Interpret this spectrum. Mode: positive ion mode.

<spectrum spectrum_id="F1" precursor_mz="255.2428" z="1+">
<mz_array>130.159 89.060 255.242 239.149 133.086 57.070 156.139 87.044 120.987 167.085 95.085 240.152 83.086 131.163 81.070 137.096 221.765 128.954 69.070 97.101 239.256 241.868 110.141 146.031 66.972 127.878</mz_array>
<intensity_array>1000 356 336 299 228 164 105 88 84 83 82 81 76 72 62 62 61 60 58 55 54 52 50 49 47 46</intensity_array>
<assignment>"C8H20N+" "" "C15H31N2O+ (precursor)" "" "" "C4H9+" "C9H18NO+ (C6H13N lost)" "" "" "" "C7H11+" "" "C6H11+" "" "C6H9+" "C9H13O+" "" "" "C5H9+" "C7H13+" "" "" "" "" "" ""</assignment>
</spectrum>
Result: Likely formula C15H30N2O ([M+H]+, ion C15H31N2O+). Retention 384 s.
Ranked candidates for C15H30N2O [M+H]+: 1,1-dibutyl-3-cyclohexylurea, CCCCN(CCCC)C(=O)NC1CCCCC1 0.25 | 3-cyclohexyl-1,1-bis(2-methylpropyl)urea, CC(C)CN(CC(C)C)C(=O)NC1CCCCC1 0.03 | not listed 0.72

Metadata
MS platform: Q Exactive
Study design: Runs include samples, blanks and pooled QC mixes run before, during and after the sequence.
Title: Laboratory UC Berkeley Metabolomics
Accession: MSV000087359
